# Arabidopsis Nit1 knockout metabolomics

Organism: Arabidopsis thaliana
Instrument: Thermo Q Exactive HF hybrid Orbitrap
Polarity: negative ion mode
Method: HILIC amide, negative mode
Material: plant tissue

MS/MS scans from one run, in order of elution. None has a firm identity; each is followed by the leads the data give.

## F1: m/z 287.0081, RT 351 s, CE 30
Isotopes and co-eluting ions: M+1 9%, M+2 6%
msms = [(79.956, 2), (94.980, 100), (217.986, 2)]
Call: Likely formula C6H10O8S ([M+HCOO]-, ion C7H11O10S-). This ion alone may not settle the call. Estimated probability 0.90.
Peak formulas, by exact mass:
94.980 CH3O3S- loss of C6H8O7

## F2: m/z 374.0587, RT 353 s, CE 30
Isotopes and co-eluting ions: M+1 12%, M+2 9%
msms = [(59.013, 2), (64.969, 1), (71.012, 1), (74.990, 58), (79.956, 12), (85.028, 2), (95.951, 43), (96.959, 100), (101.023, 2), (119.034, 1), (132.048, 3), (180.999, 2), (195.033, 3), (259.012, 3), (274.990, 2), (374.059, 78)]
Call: Tentative formulas, best first: C11H20NO9S2-, score 0.72. If right, neutral C11H21NO9S2, [M-H]-. If C11H20NO9S2-: fragments: 96.959 HO4S-, 74.990 C2H3OS-. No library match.

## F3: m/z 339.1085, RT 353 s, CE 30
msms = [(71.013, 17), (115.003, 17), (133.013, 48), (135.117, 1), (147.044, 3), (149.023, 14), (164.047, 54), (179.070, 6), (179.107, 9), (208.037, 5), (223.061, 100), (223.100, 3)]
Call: Likely formula C16H20O8 ([M-H]-, ion C16H19O8-). Estimated probability 0.83. The spectrum may be mixed.
Peak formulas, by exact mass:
71.013 C3H3O2-
115.003 C4H3O4-
133.013 C4H5O5-
149.023 C8H5O3- loss of C8H14O5
164.047 C9H8O3-•
179.070 C10H11O3- loss of C6H8O5
179.107 C11H15O2- loss of C5H4O6
223.061 C11H11O5- loss of C5H8O3

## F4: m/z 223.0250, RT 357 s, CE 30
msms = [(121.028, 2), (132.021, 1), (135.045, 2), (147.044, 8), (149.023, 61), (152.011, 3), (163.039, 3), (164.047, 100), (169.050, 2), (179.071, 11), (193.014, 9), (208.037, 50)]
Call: Likely formula C10H8O6 ([M-H]-, ion C10H7O6-). Some main peaks are unassigned, so the spectrum may be mixed. The spectrum may be mixed.

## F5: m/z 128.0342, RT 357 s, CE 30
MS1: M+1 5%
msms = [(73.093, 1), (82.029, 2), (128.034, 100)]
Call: The ion is C5H6NO3-. Likely class: Carboxylic acids and derivatives. A better scan would help confirm this. Estimated probability 0.96.
Peak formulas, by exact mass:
82.029 C4H4NO- loss of CH2O2
128.034 C5H6NO3- (precursor)

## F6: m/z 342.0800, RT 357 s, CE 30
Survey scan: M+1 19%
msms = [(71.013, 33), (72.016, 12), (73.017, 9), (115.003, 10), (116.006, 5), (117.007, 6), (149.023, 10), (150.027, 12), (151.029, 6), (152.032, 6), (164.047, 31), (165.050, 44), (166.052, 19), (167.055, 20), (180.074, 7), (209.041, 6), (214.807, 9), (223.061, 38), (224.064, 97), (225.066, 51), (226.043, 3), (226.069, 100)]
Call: By mass alone: 115.003 C4H3O4-, 71.013 C3H3O2-. Formula: undetermined. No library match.

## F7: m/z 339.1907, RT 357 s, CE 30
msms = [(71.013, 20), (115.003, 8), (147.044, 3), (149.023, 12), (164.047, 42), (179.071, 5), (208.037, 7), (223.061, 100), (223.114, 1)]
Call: By mass alone: 115.003 C4H3O4-, 71.013 C3H3O2-. Tentative formulas, best first: C17H27N2O5-, score 0.10. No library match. The spectrum may be mixed.

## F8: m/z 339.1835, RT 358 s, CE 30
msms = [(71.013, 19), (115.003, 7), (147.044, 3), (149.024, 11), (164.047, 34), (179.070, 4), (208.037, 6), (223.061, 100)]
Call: By mass alone: 115.003 C4H3O4-, 71.013 C3H3O2-. Tentative formulas, best first: C15H31O6S-, score 0.21. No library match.

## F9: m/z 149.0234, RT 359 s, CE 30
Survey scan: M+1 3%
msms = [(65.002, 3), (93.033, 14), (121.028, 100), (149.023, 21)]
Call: Tentative composition C8H5O3-. Estimated probability 0.90.
Peak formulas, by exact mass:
93.033 C6H5O- loss of C2O2
121.028 C7H5O2- loss of CO
149.023 C8H5O3- (precursor)

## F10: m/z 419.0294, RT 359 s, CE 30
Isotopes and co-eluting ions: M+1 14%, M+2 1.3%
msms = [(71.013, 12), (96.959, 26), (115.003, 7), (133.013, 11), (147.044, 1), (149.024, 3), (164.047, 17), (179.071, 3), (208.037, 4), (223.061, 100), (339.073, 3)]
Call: Likely formula C15H16O12S ([M-H]-, ion C15H15O12S-).

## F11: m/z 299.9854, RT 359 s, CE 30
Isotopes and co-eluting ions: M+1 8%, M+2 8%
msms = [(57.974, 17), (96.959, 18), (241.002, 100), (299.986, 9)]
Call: Tentative composition C7H10NO8S2-.

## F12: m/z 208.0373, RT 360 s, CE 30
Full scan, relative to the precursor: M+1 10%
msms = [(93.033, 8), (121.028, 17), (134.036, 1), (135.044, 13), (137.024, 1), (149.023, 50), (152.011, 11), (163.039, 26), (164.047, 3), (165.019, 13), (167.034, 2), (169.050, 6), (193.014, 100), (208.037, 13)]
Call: Tentative formulas, best first: C6H11NO5P-, score 0.29. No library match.

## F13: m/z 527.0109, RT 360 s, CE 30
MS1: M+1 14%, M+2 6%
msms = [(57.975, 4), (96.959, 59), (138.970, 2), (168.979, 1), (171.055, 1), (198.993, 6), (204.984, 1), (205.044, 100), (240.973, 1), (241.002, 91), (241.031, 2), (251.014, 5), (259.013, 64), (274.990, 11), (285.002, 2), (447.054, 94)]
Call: Tentative composition C16H19N2O12S3-. Estimated probability 0.66.
Peak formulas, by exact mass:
96.959 HO4S-
241.002 C9H7NO5S-•
Candidates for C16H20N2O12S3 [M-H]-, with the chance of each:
(N-Sulfoindol-3-yl)methylglucosinolate, O=S(=O)(O)ON=C(Cc1cn(S(=O)(=O)O)c2ccccc12)SC1OC(CO)C(O)C(O)C1O, p=11%
O=S(=O)(O)OCC1OC(SC(Cc2c[nH]c3ccccc23)=NOS(=O)(=O)O)C(O)C(O)C1O (in silico), p=4%
O=S(=O)(O)ON=C(Cc1c[nH]c2ccccc12)SC1OC(CO)C(OS(=O)(=O)O)C(O)C1O (in silico), p=3%
none of these, p=82%

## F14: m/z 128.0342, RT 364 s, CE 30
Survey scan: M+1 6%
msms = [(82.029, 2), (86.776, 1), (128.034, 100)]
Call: The ion is C5H6NO3-. A better scan would help confirm this. Estimated probability 0.96.
Peak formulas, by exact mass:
82.029 C4H4NO- loss of CH2O2
128.034 C5H6NO3- (precursor)

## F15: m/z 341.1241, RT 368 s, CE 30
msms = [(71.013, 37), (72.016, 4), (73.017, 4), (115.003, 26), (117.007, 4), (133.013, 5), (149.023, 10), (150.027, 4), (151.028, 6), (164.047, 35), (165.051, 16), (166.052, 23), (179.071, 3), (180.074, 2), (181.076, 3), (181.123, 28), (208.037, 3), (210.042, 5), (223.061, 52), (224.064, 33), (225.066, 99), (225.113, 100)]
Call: Likely formula C16H22O8 ([M-H]-, ion C16H21O8-). Estimated probability 0.79. The spectrum may be mixed.
Peak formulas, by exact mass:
71.013 C3H3O2-
115.003 C4H3O4-
133.013 C4H5O5-
149.023 C8H5O3- loss of C8H16O5
164.047 C9H8O3-•
181.123 C11H17O2- loss of C5H4O6
225.113 C12H17O4- loss of C4H4O4

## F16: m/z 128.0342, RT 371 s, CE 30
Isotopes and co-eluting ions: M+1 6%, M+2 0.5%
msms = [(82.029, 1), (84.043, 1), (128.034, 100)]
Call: The ion is C5H6NO3-. Likely class: Carboxylic acids and derivatives. Estimated probability 1.00.
Peak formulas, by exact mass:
82.029 C4H4NO- loss of CH2O2
84.043 C4H6NO- loss of CO2
128.034 C5H6NO3- (precursor)

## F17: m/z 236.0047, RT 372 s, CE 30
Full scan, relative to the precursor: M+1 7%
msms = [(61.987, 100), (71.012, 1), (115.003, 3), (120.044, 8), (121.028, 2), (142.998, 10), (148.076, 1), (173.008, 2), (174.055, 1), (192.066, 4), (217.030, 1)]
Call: Tentative formulas, best first: C6H6NO9-, score 0.66; C7H10NO4S2-, score 0.34. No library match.

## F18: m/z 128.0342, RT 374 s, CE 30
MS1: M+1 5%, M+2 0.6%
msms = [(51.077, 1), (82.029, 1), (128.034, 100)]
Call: Tentative composition C5H6NO3-. A better scan would help confirm this. Estimated probability 0.87.
Peak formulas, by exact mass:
82.029 C4H4NO- loss of CH2O2
128.034 C5H6NO3- (precursor)

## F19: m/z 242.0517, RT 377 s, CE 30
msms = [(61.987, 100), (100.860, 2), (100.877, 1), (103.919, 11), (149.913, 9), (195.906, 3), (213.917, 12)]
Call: Reads as inorganic or metal-containing ion. Estimated probability 0.80.

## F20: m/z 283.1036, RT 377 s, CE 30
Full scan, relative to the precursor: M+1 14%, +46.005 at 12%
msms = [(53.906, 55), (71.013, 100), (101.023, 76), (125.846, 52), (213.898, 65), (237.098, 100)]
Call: Tentative composition C10H19O9-.

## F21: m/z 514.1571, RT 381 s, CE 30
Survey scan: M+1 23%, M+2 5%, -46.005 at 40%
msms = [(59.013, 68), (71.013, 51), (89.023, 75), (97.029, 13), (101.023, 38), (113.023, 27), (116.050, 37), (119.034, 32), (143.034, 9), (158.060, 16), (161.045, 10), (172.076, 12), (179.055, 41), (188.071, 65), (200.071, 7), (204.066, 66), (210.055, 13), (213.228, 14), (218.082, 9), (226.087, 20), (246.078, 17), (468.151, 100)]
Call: The ion is C22H28NO13-. Estimated probability 0.94.
Peak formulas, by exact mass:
59.013 C2H3O2-
71.013 C3H3O2-
89.023 C3H5O3-
97.029 C5H5O2-
101.023 C4H5O3-
113.023 C5H5O3-
116.050 C8H6N-
119.034 C4H7O4-
143.034 C6H7O4-
158.060 C10H8NO-
161.045 C6H9O5-
172.076 C11H10NO-
179.055 C6H11O6-
188.071 C11H10NO2-
200.071 C12H10NO2-
204.066 C11H10NO3-
210.055 C13H8NO2-

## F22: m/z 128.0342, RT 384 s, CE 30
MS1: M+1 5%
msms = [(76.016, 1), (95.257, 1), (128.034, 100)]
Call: Tentative composition C5H6NO3-. A better scan would help confirm this.
